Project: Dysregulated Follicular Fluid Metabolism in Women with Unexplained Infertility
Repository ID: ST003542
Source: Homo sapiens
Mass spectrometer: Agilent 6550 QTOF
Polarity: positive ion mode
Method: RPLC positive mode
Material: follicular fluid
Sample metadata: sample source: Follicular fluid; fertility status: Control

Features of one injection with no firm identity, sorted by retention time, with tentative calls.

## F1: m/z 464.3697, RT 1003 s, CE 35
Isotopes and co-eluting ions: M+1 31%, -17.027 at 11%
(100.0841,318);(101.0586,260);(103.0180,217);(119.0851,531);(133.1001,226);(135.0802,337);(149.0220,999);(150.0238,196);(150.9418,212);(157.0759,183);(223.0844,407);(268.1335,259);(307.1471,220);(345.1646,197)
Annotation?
Tentative composition C28H50NO4+.

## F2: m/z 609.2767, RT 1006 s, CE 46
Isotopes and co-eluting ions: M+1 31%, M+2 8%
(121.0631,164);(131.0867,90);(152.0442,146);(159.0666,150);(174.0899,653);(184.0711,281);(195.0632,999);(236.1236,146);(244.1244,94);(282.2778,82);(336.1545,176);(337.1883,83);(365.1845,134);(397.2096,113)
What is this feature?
Likely Reserpine, COC(=O)C1C2CC3c4[nH]c5cc(OC)ccc5c4CCN3CC2CC(OC(=O)c2cc(OC)c(OC)c(OC)c2)C1OC (C33H40N2O9, [M+H]+).
Fragment ions: 397.2096 C23H29N2O4+; 365.1845 C22H25N2O3+; 337.1883 C21H25N2O2+; 336.1545 C18H24O6+•; 195.0632 C10H11O4+; 184.0711 C9H12O4+•; 174.0899 C11H12NO+; 159.0666 C10H9NO+•; 121.0631 C8H9O+
Chance of each structure for C33H40N2O9 [M+H]+: Reserpine, COC(=O)C1C2CC3c4[nH]c5cc(OC)ccc5c4CCN3CC2CC(OC(=O)c2cc(OC)c(OC)c(OC)c2)C1OC (71%); Methoserpidine, COC(=O)C1C2CC3c4[nH]c5ccc(OC)cc5c4CCN3CC2CC(OC(=O)c2cc(OC)c(OC)c(OC)c2)C1OC (22%); something else (7%)

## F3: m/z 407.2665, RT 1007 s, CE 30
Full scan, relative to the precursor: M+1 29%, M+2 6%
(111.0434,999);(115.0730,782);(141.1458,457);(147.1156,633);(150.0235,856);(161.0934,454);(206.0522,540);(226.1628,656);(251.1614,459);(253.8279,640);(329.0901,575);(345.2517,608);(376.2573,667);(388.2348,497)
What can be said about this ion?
Small ions: 147.1156 C11H15+, 111.0434 C6H7O2+. Formula: undetermined. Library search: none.

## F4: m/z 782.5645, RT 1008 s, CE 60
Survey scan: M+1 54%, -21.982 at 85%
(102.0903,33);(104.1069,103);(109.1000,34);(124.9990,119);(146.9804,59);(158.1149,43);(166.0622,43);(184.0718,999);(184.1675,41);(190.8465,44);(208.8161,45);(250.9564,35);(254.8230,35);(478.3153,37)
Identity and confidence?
C44H81NO8P+; most likely C44H80NO8P as [M+H]+. No structure assigned. Likely class: Glycerophospholipids.
Fragment ions: 184.1675 C11H22NO+; 184.0718 C5H15NO4P+; 166.0622 C5H13NO3P+; 124.9990 C2H6O4P+; 104.1069 C5H14NO+

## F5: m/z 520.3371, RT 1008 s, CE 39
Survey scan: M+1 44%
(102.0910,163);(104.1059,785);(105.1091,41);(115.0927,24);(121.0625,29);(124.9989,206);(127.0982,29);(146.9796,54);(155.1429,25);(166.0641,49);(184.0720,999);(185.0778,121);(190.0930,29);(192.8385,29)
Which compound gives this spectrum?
C26H51NO7P+; most likely C26H50NO7P as [M+H]+. No structure assigned. Likely class: Glycerophospholipids.
Fragment ions: 184.0720 C5H15NO4P+; 166.0641 C12H8N+; 124.9989 C2H6O4P+; 104.1059 C5H14NO+; 102.0910 C5H12NO+

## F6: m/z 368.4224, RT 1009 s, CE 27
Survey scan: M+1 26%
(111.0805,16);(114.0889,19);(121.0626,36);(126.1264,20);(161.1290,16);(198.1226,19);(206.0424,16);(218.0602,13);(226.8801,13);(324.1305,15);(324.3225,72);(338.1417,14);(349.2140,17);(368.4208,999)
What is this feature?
Small ions: 126.1264 C8H16N+, 111.0805 C7H11O+. Formula: undetermined. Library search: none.

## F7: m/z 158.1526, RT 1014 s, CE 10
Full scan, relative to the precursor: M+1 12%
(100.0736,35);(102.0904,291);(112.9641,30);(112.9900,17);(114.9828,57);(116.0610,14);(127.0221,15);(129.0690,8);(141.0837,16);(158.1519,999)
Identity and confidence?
C9H20NO+; most likely C9H19NO as [M+H]+. No structure assigned. This scan alone may not settle the call.
Fragment ions: 158.1519 C9H20NO+ (precursor); 102.0904 C5H12NO+ (C4H8 lost)

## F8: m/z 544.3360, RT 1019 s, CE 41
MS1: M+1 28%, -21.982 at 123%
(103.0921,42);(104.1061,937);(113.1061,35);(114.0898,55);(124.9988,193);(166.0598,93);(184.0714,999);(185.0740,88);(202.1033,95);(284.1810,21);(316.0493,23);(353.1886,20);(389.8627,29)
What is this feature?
Likely the lipid LPC 20:4 (C28H50NO7P, [M+H]+).
Fragment ions: 184.0714 C5H15NO4P+; 124.9988 C2H6O4P+; 114.0898 C6H12NO+; 104.1061 C5H14NO+

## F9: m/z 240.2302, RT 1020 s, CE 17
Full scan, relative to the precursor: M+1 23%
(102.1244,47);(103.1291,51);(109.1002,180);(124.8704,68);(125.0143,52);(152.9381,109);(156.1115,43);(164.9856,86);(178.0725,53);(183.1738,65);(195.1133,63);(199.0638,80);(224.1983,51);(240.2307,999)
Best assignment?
Tentative composition C15H30NO+. May be an in-source fragment.

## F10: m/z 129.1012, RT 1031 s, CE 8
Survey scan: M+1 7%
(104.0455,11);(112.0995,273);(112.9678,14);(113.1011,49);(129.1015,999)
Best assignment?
Tentative composition C6H13N2O+.
Chance of each structure for C6H12N2O [M+H]+: 1-oxido-4-aza-1-azoniabicyclo[2.2.2]octane, [O-][N+]12CCN(CC1)CC2 (22%); something else (78%)

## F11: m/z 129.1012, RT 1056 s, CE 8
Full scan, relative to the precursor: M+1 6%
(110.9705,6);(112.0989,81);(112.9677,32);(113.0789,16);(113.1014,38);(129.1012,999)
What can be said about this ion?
Tentative composition C6H13N2O+.

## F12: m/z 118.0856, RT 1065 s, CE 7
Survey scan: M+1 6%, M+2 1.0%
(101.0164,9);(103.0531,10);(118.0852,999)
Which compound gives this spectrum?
Tentative composition C5H12NO2+. This scan alone may not settle the call.

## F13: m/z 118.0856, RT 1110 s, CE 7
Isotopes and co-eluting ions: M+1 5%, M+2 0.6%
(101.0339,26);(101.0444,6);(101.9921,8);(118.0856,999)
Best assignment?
Ion formula C5H12NO2+; adduct and structure open.

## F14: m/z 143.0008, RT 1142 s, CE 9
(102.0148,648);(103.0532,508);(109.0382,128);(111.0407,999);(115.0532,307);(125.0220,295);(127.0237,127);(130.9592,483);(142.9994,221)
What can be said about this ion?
Formula: undetermined. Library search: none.

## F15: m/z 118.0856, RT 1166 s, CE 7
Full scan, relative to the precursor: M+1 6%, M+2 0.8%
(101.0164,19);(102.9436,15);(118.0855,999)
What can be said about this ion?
Tentative composition C5H12NO2+.

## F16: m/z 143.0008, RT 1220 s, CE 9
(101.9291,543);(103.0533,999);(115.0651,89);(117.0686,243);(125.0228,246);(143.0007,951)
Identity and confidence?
Formula: undetermined. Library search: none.

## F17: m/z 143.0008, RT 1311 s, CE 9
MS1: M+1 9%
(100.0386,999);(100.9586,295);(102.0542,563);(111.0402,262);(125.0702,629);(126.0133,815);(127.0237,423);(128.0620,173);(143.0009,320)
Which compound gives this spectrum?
Formula: undetermined. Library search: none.
